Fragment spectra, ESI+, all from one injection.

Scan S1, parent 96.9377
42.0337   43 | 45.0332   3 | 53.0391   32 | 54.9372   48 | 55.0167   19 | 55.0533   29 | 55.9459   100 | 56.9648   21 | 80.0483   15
Likely inorganic or metal-containing ion. Confidence 0.80.

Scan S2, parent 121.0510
43.0290   2 | 52.0184   3 = C3H2N+ loss of C2H3N3 | 67.0290   22 = C3H3N2+ loss of C2H2N2 | 94.0398   54 = C4H4N3+ loss of HCN | 121.0507   100 = precursor
Likely Purine, c1ncc2nc[nH]c2n1 (C5H4N4, [M+H]+). Confidence 0.86.
Candidates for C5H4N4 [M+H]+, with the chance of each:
- Purine, c1ncc2nc[nH]c2n1 0.86
- not listed 0.14

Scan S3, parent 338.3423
55.0540   22 = C4H7+ | 57.0702   64 = C4H9+ | 69.0694   52 = C5H9+ | 71.0860   19 = C5H11+ | 81.0695   27 = C6H9+ | 83.0857   100 = C6H11+ | 95.0854   22 = C7H11+ | 97.0646   16 = C6H9O+ | 97.1011   64 = C7H13+ | 100.0762   30 = C5H10NO+ | 107.0836   17 | 111.0803   16 = C7H11O+ | 111.1155   33 | 114.0898   20 | 121.1020   22 | 125.0964   15 = C8H13O+ | 135.1171   28 = C10H15+ | 338.3405   17 = precursor
Ion C22H44NO+, likely [M+H]+ of C22H43NO; structure open. Class: Fatty Acyls. Confidence 0.90.

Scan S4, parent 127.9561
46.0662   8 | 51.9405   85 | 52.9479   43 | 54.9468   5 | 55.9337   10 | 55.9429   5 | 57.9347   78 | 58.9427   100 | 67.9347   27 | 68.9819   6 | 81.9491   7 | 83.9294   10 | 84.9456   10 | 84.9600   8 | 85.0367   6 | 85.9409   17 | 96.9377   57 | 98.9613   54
Likely inorganic or metal-containing ion. Confidence 0.80.

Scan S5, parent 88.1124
41.0390   41 = C3H5+ loss of C2H9N | 43.0545   54 = C3H7+ loss of C2H7N | 44.0498   15 = C2H6N+ loss of C3H8 | 46.0657   100 = C2H8N+ loss of C3H6 | 55.9344   5 | 56.0508   4 | 58.0656   5 = C3H8N+ loss of C2H6 | 60.0802   8 = C3H10N+ loss of C2H4 | 88.1124   20 = precursor
Ion C5H14N+, likely [M+H]+ of C5H13N; structure open. Confidence 0.89.
Candidates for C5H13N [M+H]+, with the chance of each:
- N-ethylpropan-1-amine, CCCNCC 0.16
- N,N-dimethylpropan-1-amine, CCCN(C)C 0.08
- N-ethylpropan-2-amine, CCNC(C)C 0.04
- methanidyl-methyl-propan-2-ylazanium, [CH2-][NH+](C)C(C)C 0.03
- not listed 0.69

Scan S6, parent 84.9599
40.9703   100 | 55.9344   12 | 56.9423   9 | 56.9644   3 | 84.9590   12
Likely inorganic or metal-containing ion. Confidence 0.80.

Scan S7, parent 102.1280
41.0392   8 = C3H5+ loss of C3H11N | 43.0547   4 | 44.0496   17 = C2H6N+ loss of C4H10 | 46.0655   43 = C2H8N+ loss of C4H8 | 57.0699   10 = C4H9+ loss of C2H7N | 58.0654   100 = C3H8N+ loss of C3H8 | 72.0806   15 = C4H10N+ loss of C2H6 | 72.9368   4 | 74.0964   41 = C4H12N+ loss of C2H4 | 87.0665   4 | 102.1276   34 = precursor
Likely Triethylamine, CCN(CC)CC (C6H15N, [M+H]+). Confidence 0.80.
Candidates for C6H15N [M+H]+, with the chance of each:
- Triethylamine, CCN(CC)CC 0.80
- not listed 0.20

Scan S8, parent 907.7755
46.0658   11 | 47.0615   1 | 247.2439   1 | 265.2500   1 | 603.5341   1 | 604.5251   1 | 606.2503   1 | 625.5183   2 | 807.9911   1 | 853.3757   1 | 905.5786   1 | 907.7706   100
Ion formula probably C59H103O6+.

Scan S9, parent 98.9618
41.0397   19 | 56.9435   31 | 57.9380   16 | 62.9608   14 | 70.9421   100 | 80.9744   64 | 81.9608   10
Likely inorganic or metal-containing ion. Confidence 0.80.

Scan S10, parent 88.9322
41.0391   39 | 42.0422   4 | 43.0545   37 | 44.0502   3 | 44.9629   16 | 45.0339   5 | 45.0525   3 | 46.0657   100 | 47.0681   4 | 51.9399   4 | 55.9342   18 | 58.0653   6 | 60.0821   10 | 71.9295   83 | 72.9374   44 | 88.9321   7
Probably not a sample metabolite as such: iron adduct ion, FeHO2+. Confidence 0.97.

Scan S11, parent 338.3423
43.0547   21 = C3H7+ | 46.0652   21 = C2H8N+ | 57.0704   100 = C4H9+ | 67.0545   20 = C5H7+ | 69.0694   63 = C5H9+ | 71.0858   44 = C5H11+ | 81.0690   39 = C6H9+ | 83.0856   55 = C6H11+ | 95.0856   36 = C7H11+ | 97.0638   26 = C6H9O+ | 97.1005   46 = C7H13+ | 100.0755   36 = C5H10NO+ | 107.0863   20 = C8H11+ | 109.1010   25 = C8H13+ | 111.0808   18 = C7H11O+ | 111.1172   27 = C8H15+ | 114.0907   22 = C6H12NO+ | 135.1173   36 = C10H15+
A weak lead: FA 22:1 amide, C22H43NO, [M+H]+. Confidence 0.57.

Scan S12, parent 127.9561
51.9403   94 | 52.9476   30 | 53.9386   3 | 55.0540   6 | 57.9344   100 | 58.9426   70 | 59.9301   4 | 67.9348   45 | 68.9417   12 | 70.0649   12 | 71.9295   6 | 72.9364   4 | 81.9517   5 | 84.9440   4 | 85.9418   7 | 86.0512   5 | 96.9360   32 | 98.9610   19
Likely inorganic or metal-containing ion. Confidence 0.80.

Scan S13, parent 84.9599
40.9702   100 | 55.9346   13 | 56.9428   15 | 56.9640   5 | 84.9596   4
Likely inorganic or metal-containing ion. Confidence 0.80.

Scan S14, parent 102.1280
41.0391   9 = C3H5+ loss of C3H11N | 44.0494   5 = C2H6N+ loss of C4H10 | 46.0655   39 = C2H8N+ loss of C4H8 | 58.0653   100 = C3H8N+ loss of C3H8 | 72.0808   16 = C4H10N+ loss of C2H6 | 74.0964   45 = C4H12N+ loss of C2H4 | 102.1278   35 = precursor
Likely Triethylamine, CCN(CC)CC (C6H15N, [M+H]+). Confidence 0.80.
Candidates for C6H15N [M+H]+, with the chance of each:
- Triethylamine, CCN(CC)CC 0.80
- not listed 0.20

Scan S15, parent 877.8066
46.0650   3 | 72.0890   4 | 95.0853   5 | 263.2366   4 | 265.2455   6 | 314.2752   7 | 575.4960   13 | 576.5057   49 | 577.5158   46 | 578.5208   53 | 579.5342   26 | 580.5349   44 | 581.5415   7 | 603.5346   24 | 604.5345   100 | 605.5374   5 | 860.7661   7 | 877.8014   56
Composition C55H106NO6+; not identified further. The selected precursor is its M+1 isotope peak.

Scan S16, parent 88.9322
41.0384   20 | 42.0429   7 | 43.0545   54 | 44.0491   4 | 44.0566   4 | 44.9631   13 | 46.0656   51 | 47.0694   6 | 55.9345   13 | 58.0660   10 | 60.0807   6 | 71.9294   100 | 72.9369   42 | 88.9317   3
Probably not a sample metabolite as such: iron adduct ion, FeHO2+. Confidence 0.97.

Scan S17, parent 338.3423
43.0547   37 = C3H7+ | 55.0543   44 = C4H7+ | 57.0694   70 = C4H9+ | 69.0701   75 = C5H9+ | 71.0856   59 = C5H11+ | 81.0692   35 = C6H9+ | 83.0854   100 = C6H11+ | 85.1011   30 = C6H13+ | 95.0850   33 = C7H11+ | 97.1008   73 = C7H13+ | 100.0758   34 = C5H10NO+ | 109.1010   40 = C8H13+ | 111.0808   33 = C7H11O+ | 111.1166   62 = C8H15+ | 114.0902   30 | 123.1174   31 = C9H15+ | 135.1151   32 | 149.1326   40 = C11H17+
Ion C22H44NO+, likely [M+H]+ of C22H43NO; structure open. Class: Fatty Acyls. Confidence 0.92.

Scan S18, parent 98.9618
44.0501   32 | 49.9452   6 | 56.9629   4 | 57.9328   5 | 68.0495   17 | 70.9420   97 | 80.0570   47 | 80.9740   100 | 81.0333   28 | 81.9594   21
Likely inorganic or metal-containing ion. Confidence 0.80.

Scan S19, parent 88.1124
41.0392   39 = C3H5+ loss of C2H9N | 43.0545   45 = C3H7+ loss of C2H7N | 44.0500   18 = C2H6N+ loss of C3H8 | 46.0655   100 = C2H8N+ loss of C3H6 | 55.9346   7 | 55.9570   9 | 56.0494   3 | 56.9643   5 | 58.0656   4 = C3H8N+ loss of C2H6 | 60.0808   20 = C3H10N+ loss of C2H4 | 68.0499   3 | 77.9442   3 | 88.1127   7 = precursor
Ion C5H14N+, likely [M+H]+ of C5H13N; structure open. Class: Organonitrogen compounds. Confidence 0.89.
Candidates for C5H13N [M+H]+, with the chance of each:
- N-ethylpropan-1-amine, CCCNCC 0.16
- N,N-dimethylpropan-1-amine, CCCN(C)C 0.08
- N-ethylpropan-2-amine, CCNC(C)C 0.04
- methanidyl-methyl-propan-2-ylazanium, [CH2-][NH+](C)C(C)C 0.03
- not listed 0.69

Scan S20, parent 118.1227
44.0499   100 = C2H6N+ loss of C4H10O | 45.0341   46 = C2H5O+ loss of C4H11N | 46.0654   8 = C2H8N+ loss of C4H8O | 58.0655   58 = C3H8N+ loss of C3H8O | 59.0733   50 | 59.9316   8 | 61.9285   5 | 67.9345   8 | 70.0642   5 = C4H8N+ loss of C2H8O | 71.9295   7 | 72.0810   58 = C4H10N+ loss of C2H6O | 72.9359   13 | 74.0965   15 = C4H12N+ loss of C2H4O | 76.9317   15 | 85.9392   7 | 90.0905   5 = C4H12NO+ loss of C2H4 | 100.1122   31 = C6H14N+ loss of H2O | 118.1214   14 = precursor
Likely N,N-Diethylethanolamine, CCN(CC)CCO (C6H15NO, [M+H]+). Class: Organonitrogen compounds. Confidence 0.78.
Candidates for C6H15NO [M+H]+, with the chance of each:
- N,N-Diethylethanolamine, CCN(CC)CCO 0.78
- not listed 0.22

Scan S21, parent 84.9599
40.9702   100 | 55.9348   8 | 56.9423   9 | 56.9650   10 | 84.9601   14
Likely inorganic or metal-containing ion. Confidence 0.80.

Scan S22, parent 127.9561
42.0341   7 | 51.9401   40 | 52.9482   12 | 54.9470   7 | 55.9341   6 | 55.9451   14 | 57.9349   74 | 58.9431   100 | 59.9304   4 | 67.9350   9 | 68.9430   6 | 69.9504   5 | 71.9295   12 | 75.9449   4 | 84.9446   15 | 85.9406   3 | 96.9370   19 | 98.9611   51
Likely inorganic or metal-containing ion. Confidence 0.80.

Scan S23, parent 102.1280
41.0391   5 = C3H5+ loss of C3H11N | 44.0496   7 = C2H6N+ loss of C4H10 | 46.0654   47 = C2H8N+ loss of C4H8 | 55.9335   3 | 57.0695   5 = C4H9+ loss of C2H7N | 57.9357   10 | 58.0655   100 = C3H8N+ loss of C3H8 | 72.0803   13 = C4H10N+ loss of C2H6 | 72.9364   4 | 73.0885   4 | 73.9363   10 | 74.0608   7 | 74.0963   35 = C4H12N+ loss of C2H4 | 102.1273   40 = precursor
Likely Triethylamine, CCN(CC)CC (C6H15N, [M+H]+). Confidence 0.80.
Candidates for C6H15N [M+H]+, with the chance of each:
- Triethylamine, CCN(CC)CC 0.80
- not listed 0.20

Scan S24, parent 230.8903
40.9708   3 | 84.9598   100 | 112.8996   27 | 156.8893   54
Likely inorganic or metal-containing ion. Confidence 0.80.

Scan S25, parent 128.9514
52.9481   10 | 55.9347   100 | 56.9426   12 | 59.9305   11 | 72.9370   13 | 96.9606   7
Likely inorganic or metal-containing ion. Confidence 0.80.

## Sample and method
Source: Homo sapiens
Instrument: 6545 Q-TOF LC/MS
Study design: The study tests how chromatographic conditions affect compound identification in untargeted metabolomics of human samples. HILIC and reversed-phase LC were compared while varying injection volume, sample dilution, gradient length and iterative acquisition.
Dose: 25 uL injection
Dataset: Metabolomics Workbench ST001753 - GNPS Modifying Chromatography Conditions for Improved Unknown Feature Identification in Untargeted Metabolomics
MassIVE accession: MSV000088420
